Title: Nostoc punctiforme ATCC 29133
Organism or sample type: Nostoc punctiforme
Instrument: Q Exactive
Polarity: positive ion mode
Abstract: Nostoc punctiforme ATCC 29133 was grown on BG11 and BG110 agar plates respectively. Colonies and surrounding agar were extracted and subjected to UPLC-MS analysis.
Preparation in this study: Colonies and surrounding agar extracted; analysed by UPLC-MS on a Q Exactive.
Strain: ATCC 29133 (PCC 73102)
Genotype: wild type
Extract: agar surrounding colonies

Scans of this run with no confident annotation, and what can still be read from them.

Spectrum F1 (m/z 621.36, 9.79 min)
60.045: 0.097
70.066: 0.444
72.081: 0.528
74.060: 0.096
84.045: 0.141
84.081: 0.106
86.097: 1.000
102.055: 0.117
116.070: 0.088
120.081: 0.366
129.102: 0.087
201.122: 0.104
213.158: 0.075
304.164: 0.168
Fragments with one fitting formula: 120.081 C8H10N+, 116.070 C5H10NO2+, 102.055 C4H8NO2+, 86.097 C5H12N+, 84.081 C5H10N+, 84.045 C4H6NO+, 74.060 C3H8NO+, 72.081 C4H10N+, 70.066 C4H8N+, 60.045 C2H6NO+. No formula scored well. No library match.

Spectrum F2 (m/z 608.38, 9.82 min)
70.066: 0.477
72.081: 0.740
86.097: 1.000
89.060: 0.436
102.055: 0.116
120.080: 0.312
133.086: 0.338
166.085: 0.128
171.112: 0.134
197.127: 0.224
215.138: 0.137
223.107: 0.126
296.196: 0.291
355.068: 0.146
Fragments with one fitting formula: 120.080 C8H10N+, 102.055 C4H8NO2+, 89.060 C4H9O2+, 86.097 C5H12N+, 72.081 C4H10N+, 70.066 C4H8N+. No formula scored well. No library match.

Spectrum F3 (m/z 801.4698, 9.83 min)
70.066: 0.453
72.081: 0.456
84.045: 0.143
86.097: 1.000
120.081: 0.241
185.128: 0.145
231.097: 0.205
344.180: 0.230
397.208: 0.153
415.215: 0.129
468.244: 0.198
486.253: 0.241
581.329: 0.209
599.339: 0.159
Fragments with one fitting formula: 120.081 C8H10N+, 86.097 C5H12N+, 84.045 C4H6NO+, 72.081 C4H10N+, 70.066 C4H8N+. No formula scored well. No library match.

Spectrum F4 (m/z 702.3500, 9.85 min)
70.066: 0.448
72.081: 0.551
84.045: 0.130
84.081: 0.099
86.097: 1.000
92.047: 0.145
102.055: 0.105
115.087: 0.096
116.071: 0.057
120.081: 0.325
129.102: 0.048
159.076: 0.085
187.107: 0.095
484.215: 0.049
Fragments with one fitting formula: 120.081 C8H10N+, 116.071 C5H10NO2+, 115.087 C5H11N2O+, 102.055 C4H8NO2+, 86.097 C5H12N+, 84.081 C5H10N+, 84.045 C4H6NO+, 72.081 C4H10N+, 70.066 C4H8N+. No formula scored well. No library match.

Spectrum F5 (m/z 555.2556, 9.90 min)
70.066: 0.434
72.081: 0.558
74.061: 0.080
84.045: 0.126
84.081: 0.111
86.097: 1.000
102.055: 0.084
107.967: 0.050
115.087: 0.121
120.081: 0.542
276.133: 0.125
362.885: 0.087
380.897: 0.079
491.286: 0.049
Fragments with one fitting formula: 120.081 C8H10N+, 115.087 C5H11N2O+, 102.055 C4H8NO2+, 86.097 C5H12N+, 84.081 C5H10N+, 84.045 C4H6NO+, 74.061 C3H8NO+, 72.081 C4H10N+, 70.066 C4H8N+. No formula scored well. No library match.

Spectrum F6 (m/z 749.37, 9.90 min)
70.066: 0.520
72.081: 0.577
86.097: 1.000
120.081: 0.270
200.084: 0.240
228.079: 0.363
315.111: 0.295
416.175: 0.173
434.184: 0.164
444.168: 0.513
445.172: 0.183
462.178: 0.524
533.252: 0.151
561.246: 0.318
Fragments with one fitting formula: 120.081 C8H10N+, 86.097 C5H12N+, 72.081 C4H10N+, 70.066 C4H8N+. No formula scored well. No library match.

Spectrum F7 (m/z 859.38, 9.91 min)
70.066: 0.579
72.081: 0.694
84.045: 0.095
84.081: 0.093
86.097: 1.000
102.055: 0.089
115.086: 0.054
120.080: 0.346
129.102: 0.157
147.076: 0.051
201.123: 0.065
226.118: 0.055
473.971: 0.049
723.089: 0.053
Fragments with one fitting formula: 120.080 C8H10N+, 115.086 C5H11N2O+, 102.055 C4H8NO2+, 86.097 C5H12N+, 84.081 C5H10N+, 84.045 C4H6NO+, 72.081 C4H10N+, 70.066 C4H8N+. No formula scored well. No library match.

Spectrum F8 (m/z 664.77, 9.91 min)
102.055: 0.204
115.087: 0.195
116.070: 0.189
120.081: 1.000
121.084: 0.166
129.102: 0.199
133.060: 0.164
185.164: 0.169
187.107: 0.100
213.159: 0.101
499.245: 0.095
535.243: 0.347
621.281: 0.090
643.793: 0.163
Fragments with one fitting formula: 120.081 C8H10N+, 116.070 C5H10NO2+, 115.087 C5H11N2O+, 102.055 C4H8NO2+. No formula scored well. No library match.
